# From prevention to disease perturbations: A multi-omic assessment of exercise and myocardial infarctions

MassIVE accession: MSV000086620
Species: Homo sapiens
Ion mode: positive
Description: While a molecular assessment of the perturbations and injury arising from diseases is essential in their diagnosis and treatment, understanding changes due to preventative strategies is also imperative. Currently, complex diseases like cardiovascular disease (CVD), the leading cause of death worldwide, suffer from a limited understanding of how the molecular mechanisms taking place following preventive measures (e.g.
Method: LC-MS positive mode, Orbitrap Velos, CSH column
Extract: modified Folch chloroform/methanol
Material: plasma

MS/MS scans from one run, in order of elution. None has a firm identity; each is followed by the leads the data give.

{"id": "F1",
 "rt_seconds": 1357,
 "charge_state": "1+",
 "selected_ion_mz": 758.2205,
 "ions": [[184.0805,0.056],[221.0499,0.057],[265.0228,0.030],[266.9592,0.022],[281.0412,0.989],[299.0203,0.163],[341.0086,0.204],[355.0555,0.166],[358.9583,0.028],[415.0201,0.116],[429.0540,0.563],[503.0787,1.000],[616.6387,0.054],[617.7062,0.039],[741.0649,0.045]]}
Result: Reads as siloxane background ion. A better scan would help confirm this. Estimated probability 0.93.

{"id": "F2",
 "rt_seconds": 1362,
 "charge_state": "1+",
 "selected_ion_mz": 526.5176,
 "ions": [[255.2325,0.048,"C16H31O2+"],[270.2795,0.397,"C17H36NO+"],[271.2828,0.053],[283.2636,0.312,"C18H35O2+"],[284.2671,0.046],[288.2900,0.019,"C17H38NO2+"],[298.3108,0.060,"C19H40NO+"],[299.3140,0.008],[526.5197,1.000,"C33H68NO3+ (precursor)"]]}
Result: Composition C33H68NO3+; not identified further. A better scan would help confirm this. Estimated probability 0.97.

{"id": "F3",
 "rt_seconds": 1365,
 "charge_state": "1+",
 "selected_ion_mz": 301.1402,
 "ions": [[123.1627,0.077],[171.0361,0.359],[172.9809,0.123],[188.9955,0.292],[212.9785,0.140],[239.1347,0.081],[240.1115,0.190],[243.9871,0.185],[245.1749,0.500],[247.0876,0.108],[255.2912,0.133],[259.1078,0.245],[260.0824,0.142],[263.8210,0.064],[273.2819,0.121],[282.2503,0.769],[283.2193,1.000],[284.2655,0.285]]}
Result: Ion formula probably C16H22NaO4+. A better scan would help confirm this.

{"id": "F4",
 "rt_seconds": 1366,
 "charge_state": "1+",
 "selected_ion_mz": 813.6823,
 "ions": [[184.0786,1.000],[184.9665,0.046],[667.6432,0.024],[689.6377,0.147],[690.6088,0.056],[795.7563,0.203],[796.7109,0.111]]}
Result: Composition C47H94N2O6P+; not identified further. A better scan would help confirm this. Some main peaks are unassigned, so the spectrum may be mixed.

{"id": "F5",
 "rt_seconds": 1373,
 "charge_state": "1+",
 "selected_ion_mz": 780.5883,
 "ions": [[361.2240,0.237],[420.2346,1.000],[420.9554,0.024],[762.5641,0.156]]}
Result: Ion formula probably C45H83NO7P+.

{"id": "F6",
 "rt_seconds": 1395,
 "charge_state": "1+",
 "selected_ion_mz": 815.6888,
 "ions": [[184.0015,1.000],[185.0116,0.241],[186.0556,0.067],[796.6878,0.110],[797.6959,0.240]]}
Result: Ion formula probably C47H94N2O6P+. What was isolated is the M+2 isotope of that ion.

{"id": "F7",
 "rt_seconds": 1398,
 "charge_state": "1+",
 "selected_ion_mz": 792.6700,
 "ions": [[184.0736,0.069],[252.2691,0.130,"C17H34N+"],[264.2686,1.000,"C18H34N+"],[265.2719,0.127],[282.2794,0.127,"C18H36NO+"],[612.6089,0.023],[614.6238,0.043,"C42H80NO+"],[630.6191,0.024]]}
Result: A weak lead: HexCer 42:2;O2, C48H91NO8, [M+H-H2O]+. Estimated probability 0.70.

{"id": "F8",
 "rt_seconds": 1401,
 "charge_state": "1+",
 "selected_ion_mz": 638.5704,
 "ions": [[95.0852,0.089,"C7H11+"],[135.1172,0.088,"C10H15+"],[262.2521,0.343,"C18H32N+"],[265.2494,0.086],[280.2632,0.392,"C18H34NO+"],[282.2747,0.082],[283.2634,0.345,"C18H35O2+"],[298.2751,0.363,"C18H36NO2+"],[300.2884,0.077,"C18H38NO2+"],[311.2948,0.315,"C20H39O2+"],[316.2846,0.229,"C18H38NO3+"],[337.2744,0.400,"C21H37O3+"],[339.2887,0.518,"C21H39O3+"],[340.3562,0.116,"C22H46NO+"],[341.3038,0.369,"C21H41O3+"],[602.5867,0.182],[603.5353,0.290,"C39H71O4+ loss of H2O + NH3"],[620.5964,1.000]]}
Result: Composition C39H76NO5+; not identified further. Estimated probability 1.00.

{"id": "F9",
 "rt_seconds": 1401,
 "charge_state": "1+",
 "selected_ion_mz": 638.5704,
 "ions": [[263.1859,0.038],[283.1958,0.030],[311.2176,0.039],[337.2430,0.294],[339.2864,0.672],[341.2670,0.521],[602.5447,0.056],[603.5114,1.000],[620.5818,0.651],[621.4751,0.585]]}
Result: Ion formula probably C39H76NO5+. Some main peaks are unassigned, so the spectrum may be mixed.

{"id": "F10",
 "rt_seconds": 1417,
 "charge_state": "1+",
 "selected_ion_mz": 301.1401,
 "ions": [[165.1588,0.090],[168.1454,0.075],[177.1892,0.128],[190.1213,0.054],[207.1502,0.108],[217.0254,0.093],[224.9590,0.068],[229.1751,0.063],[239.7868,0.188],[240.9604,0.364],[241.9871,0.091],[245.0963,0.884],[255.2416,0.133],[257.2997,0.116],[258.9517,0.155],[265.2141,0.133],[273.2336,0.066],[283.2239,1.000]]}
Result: Ion formula probably C16H22NaO4+. A better scan would help confirm this.

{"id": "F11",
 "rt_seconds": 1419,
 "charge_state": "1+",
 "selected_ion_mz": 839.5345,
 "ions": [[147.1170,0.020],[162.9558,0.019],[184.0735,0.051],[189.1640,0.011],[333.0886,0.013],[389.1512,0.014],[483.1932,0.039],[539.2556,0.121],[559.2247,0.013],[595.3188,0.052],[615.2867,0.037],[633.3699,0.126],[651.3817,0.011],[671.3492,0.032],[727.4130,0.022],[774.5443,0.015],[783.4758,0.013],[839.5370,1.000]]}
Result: Neutral losses: C4H8 to 783.4758. By mass alone: 147.1170 C11H15+.

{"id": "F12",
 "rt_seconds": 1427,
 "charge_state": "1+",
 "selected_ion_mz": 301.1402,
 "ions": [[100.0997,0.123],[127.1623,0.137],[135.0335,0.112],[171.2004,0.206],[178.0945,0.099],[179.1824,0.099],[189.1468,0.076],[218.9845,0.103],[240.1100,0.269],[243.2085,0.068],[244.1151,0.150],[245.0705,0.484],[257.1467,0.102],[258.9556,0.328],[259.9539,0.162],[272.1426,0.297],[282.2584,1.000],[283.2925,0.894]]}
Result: Ion formula probably C16H22NaO4+. A better scan would help confirm this.

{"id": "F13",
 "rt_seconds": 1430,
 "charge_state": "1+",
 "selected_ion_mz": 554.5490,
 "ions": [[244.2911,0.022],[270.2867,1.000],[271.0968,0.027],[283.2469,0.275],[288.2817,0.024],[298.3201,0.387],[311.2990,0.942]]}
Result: Ion formula probably C35H72NO3+.

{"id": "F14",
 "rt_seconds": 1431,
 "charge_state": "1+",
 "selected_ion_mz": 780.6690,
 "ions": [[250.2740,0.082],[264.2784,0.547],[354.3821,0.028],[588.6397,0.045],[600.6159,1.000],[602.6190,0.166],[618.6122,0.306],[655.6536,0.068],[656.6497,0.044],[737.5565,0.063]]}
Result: Composition C47H90NO7+; not identified further. A better scan would help confirm this.

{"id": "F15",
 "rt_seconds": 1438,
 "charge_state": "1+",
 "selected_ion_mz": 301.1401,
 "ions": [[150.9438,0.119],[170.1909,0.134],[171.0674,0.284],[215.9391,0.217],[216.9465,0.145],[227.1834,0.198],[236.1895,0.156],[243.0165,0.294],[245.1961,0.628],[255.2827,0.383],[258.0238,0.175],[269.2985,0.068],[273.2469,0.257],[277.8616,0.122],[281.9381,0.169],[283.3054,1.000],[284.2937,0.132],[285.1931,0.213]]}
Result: Ion formula probably C16H22NaO4+. A better scan would help confirm this.

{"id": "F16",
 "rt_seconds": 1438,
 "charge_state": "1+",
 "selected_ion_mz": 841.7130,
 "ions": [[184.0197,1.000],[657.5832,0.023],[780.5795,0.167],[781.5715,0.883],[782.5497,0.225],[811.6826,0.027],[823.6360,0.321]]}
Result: Composition C49H98N2O6P+; not identified further. A better scan would help confirm this. Some main peaks are unassigned, so the spectrum may be mixed.

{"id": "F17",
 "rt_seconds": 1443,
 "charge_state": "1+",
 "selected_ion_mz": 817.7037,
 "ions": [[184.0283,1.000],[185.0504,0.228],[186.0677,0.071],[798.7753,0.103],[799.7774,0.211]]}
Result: A weak lead: SM 42:1;O2, C47H95N2O6P, [M+H]+. What was isolated is the M+2 isotope of that ion. Estimated probability 0.57.

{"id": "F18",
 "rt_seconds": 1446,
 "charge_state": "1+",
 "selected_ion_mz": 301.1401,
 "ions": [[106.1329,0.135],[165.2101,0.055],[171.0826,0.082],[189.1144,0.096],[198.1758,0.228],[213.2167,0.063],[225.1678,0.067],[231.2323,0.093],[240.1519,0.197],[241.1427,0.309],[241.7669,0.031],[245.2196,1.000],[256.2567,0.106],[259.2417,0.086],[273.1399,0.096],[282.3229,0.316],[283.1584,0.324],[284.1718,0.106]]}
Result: Ion formula probably C16H22NaO4+. A better scan would help confirm this.

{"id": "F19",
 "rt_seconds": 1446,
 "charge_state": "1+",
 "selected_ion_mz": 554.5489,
 "ions": [[270.2790,0.232,"C17H36NO+"],[283.2633,0.063,"C18H35O2+"],[288.2896,0.007],[298.3103,0.064,"C19H40NO+"],[311.2943,0.240,"C20H39O2+"],[312.2980,0.006],[372.3474,0.008],[554.5503,1.000,"C35H72NO3+ (precursor)"]]}
Result: Ion formula probably C35H72NO3+. A better scan would help confirm this. Estimated probability 0.89.

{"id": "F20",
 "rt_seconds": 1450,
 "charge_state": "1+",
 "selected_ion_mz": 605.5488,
 "ions": [[95.0852,0.308,"C7H11+"],[97.1009,0.166,"C7H13+"],[109.1010,0.225,"C8H13+"],[111.1167,0.098,"C8H15+"],[121.1010,0.140,"C9H13+"],[123.1168,0.111,"C9H15+"],[135.1168,0.134,"C10H15+"],[137.1325,0.059,"C10H17+"],[149.1325,0.073,"C11H17+"],[247.2422,0.075,"C18H31+"],[252.2685,0.087],[264.2684,0.639],[265.2704,0.287],[267.2680,0.070,"C18H35O+"],[282.2791,0.130],[283.2824,0.048],[586.5910,0.047],[605.5493,1.000,"C39H73O4+ (precursor)"]]}
Result: Ion formula probably C39H73O4+. A better scan would help confirm this. Estimated probability 0.75.

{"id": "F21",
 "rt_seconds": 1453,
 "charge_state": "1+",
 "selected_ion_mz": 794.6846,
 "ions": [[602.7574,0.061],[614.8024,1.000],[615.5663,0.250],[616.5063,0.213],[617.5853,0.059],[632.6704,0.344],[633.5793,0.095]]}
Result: Composition C48H92NO7+; not identified further. A better scan would help confirm this. Some main peaks are unassigned, so the spectrum may be mixed.

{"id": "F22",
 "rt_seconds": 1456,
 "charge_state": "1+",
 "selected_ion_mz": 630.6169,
 "ions": [[252.2784,0.023],[264.2760,0.797],[282.2826,0.071],[366.3575,0.032],[408.3871,0.022],[600.6235,0.172],[612.6079,1.000,"C42H78NO+ loss of H2O"],[613.3900,0.026]]}
Result: Likely formula C42H81NO3 ([M+H-H2O]+, ion C42H80NO2+). A better scan would help confirm this. Estimated probability 0.75.

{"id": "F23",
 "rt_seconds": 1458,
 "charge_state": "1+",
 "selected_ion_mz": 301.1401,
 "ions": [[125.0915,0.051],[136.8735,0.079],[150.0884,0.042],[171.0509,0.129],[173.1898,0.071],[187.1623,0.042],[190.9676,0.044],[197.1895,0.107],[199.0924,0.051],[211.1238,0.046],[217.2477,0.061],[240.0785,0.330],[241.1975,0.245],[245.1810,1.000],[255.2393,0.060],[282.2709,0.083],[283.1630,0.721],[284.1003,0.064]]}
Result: Ion formula probably C16H22NaO4+. A better scan would help confirm this.

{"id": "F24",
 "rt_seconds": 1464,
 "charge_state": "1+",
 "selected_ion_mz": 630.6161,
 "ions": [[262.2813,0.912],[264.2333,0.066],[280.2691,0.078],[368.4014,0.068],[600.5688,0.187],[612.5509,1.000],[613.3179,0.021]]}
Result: Ion formula probably C42H80NO2+. Some main peaks are unassigned, so the spectrum may be mixed.

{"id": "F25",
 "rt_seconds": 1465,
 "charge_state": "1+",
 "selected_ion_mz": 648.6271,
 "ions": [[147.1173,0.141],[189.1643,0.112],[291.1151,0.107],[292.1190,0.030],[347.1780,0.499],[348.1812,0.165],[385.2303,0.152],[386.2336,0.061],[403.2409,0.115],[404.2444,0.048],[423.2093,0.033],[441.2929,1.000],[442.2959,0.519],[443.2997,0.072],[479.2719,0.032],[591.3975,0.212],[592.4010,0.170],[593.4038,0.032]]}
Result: Composition C42H82NO3+; not identified further. A better scan would help confirm this.
